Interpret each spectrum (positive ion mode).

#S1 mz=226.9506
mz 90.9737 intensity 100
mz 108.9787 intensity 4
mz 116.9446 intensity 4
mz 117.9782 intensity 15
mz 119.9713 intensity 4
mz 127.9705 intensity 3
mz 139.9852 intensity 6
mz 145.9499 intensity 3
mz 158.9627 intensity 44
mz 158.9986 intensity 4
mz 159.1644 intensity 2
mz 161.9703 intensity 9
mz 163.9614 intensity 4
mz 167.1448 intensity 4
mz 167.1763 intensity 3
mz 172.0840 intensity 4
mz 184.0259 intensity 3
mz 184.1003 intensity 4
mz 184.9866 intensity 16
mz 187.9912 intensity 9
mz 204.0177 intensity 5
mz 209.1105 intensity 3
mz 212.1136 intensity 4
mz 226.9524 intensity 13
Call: Reads as inorganic or metal-containing ion. Confidence 0.80. RT = 14.6 min

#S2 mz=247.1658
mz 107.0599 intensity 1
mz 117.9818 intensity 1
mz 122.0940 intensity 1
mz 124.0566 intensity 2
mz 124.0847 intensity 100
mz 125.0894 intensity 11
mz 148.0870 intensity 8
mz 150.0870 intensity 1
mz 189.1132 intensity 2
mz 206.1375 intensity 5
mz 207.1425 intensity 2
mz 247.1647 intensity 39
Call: Composition C12H19N6+; not identified further. This scan alone may not settle the call. Some main peaks are unassigned, so the spectrum may be mixed. RT = 14.7 min

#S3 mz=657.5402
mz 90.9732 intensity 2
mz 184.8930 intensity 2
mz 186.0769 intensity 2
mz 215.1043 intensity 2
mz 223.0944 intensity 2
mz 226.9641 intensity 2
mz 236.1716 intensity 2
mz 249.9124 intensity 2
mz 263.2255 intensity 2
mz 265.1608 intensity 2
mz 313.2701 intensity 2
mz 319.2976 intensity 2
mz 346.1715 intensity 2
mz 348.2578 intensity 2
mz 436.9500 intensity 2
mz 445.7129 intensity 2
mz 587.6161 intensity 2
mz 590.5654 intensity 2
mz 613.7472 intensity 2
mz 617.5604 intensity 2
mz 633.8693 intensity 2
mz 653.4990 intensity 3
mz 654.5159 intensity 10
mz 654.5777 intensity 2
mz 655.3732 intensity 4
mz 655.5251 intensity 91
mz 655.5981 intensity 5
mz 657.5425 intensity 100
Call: Best ion formula, uncertain: C40H74NaO5+. This scan alone may not settle the call. RT = 14.7 min

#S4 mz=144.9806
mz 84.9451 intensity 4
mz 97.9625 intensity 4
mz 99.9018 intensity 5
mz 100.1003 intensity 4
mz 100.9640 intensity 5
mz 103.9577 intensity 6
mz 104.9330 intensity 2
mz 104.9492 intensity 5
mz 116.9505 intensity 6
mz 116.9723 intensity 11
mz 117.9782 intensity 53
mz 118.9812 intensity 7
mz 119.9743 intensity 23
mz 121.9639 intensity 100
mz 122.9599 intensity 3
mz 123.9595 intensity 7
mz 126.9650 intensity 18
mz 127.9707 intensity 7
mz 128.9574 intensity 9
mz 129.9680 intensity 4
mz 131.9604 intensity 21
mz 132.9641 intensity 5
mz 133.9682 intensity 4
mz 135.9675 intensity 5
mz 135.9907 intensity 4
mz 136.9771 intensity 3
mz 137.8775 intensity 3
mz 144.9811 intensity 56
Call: Reads as inorganic or metal-containing ion. Confidence 0.80. RT = 14.7 min

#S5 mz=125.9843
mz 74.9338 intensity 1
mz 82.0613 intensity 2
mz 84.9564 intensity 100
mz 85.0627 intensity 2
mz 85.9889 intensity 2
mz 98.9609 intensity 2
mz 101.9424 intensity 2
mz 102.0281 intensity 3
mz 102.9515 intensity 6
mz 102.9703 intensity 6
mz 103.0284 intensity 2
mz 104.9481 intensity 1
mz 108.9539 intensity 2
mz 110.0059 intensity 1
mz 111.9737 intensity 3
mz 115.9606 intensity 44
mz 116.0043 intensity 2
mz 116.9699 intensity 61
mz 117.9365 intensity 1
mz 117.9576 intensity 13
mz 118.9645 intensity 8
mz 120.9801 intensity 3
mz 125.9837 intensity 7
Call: Reads as inorganic or metal-containing ion. Confidence 0.80. RT = 14.7 min

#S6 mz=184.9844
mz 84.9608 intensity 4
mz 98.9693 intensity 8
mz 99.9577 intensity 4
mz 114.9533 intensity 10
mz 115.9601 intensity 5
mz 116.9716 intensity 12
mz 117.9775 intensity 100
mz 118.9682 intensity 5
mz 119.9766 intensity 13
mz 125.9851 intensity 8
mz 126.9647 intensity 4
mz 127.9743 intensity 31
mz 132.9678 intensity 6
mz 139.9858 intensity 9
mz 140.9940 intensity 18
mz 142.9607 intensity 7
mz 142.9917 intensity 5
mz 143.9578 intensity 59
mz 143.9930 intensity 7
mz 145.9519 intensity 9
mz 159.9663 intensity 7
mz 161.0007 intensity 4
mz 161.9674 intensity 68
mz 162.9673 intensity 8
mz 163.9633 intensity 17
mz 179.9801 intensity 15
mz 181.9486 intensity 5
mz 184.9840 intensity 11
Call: Reads as inorganic or metal-containing ion. Confidence 0.80. RT = 14.7 min

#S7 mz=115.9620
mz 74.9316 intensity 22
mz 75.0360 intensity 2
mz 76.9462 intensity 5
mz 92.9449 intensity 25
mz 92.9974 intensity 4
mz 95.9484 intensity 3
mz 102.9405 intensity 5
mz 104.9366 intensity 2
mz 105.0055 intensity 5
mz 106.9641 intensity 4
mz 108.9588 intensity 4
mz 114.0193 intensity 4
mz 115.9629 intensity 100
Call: Reads as inorganic or metal-containing ion. This scan alone may not settle the call. Confidence 0.78. RT = 14.7 min

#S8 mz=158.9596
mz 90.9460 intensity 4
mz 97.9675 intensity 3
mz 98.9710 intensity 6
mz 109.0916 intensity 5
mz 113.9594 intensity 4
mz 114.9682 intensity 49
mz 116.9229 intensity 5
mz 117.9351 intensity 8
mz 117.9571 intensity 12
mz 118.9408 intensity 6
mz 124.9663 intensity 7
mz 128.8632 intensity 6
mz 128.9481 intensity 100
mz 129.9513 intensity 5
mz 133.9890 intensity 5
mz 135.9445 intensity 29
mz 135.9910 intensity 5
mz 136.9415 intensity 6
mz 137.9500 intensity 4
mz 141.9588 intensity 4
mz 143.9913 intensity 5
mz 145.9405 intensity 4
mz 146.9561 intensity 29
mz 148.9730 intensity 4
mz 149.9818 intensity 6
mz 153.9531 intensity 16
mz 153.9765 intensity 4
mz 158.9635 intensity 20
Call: Reads as inorganic or metal-containing ion. Confidence 0.80. RT = 14.8 min

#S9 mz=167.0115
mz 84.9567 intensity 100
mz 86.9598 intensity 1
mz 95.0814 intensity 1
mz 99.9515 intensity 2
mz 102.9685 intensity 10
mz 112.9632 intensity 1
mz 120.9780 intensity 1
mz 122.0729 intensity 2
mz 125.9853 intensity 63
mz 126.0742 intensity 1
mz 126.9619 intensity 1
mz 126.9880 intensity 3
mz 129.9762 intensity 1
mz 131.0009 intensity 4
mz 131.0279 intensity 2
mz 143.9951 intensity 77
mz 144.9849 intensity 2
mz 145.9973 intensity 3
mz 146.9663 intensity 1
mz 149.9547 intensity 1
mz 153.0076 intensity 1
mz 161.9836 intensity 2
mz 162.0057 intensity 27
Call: Reads as inorganic or metal-containing ion. Confidence 0.80. RT = 14.8 min

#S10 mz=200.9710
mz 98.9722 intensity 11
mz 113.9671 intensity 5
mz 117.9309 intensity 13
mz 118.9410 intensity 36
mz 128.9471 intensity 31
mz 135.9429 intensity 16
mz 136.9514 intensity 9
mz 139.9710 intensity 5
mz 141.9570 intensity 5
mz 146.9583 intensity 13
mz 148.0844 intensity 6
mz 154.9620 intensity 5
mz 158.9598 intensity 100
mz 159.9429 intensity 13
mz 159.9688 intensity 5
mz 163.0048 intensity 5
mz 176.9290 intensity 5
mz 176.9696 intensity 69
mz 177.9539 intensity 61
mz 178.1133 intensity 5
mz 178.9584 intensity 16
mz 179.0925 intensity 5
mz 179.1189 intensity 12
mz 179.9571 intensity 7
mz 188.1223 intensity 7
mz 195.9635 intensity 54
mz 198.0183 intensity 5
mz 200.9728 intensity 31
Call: Reads as inorganic or metal-containing ion. Confidence 0.80. RT = 14.8 min

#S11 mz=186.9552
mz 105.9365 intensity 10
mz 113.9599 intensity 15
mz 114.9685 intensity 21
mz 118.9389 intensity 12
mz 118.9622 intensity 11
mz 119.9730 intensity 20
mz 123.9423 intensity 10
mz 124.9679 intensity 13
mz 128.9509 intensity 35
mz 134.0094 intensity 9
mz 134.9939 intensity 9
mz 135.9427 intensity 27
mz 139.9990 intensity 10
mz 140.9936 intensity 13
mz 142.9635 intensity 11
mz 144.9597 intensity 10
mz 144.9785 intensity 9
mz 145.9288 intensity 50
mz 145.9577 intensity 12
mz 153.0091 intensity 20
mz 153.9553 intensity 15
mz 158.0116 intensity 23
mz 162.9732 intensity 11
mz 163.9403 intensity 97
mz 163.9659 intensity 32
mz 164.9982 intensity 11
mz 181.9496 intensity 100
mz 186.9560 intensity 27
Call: Reads as inorganic or metal-containing ion. Confidence 0.65. RT = 14.8 min

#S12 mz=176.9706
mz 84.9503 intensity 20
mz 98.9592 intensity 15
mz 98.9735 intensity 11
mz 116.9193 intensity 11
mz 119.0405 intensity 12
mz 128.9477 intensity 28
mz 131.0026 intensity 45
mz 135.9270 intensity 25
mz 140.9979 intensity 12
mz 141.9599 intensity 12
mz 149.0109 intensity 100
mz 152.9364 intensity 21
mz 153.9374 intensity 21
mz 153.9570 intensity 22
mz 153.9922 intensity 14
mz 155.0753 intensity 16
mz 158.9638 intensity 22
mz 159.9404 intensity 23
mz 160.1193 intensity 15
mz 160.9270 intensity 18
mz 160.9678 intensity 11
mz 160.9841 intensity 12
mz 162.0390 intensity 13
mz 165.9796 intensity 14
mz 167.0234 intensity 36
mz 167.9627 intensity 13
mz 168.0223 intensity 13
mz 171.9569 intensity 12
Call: Best ion formula, uncertain: CH7O6P2+. Some main peaks are unassigned, so the spectrum may be mixed. RT = 14.8 min

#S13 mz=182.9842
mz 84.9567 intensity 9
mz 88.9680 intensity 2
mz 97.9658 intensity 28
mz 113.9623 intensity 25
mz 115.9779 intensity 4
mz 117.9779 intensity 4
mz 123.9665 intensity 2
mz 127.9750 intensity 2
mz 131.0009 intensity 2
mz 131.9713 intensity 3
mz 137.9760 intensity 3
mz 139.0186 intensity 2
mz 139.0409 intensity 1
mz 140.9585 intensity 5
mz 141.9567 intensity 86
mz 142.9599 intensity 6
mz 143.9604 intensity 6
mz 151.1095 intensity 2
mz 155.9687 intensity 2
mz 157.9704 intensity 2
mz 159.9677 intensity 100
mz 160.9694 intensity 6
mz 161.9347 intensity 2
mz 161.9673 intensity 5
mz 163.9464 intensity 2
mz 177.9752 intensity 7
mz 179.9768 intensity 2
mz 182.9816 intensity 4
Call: Reads as inorganic or metal-containing ion. Confidence 0.80. RT = 14.8 min

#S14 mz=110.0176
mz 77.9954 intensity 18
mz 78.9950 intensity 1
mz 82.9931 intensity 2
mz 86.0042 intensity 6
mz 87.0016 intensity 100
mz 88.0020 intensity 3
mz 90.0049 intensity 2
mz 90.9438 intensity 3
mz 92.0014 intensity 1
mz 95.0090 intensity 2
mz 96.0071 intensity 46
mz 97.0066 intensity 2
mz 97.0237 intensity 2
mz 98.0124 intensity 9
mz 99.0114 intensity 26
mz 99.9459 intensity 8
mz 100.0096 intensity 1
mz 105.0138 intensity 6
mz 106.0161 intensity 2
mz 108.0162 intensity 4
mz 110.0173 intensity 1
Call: Reads as magnesium adduct ion (MgC2H7O2Na+). Confidence 0.81. RT = 14.9 min

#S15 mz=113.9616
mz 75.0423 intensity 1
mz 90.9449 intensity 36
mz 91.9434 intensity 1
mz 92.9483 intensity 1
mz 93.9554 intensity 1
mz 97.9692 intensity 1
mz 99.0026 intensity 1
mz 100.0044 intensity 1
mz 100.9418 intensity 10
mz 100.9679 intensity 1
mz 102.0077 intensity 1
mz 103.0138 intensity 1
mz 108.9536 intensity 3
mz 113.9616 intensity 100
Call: Reads as inorganic or metal-containing ion. This scan alone may not settle the call. Confidence 0.77. RT = 14.9 min

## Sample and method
Sample origin: Mus musculus
Instrument: maXis
Preparation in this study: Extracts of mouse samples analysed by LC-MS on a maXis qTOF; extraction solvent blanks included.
Model: MUP-uPA
Genotype: Iga knockout
Project: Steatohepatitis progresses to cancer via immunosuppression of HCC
Tags: HCC, NAFLD, NASH
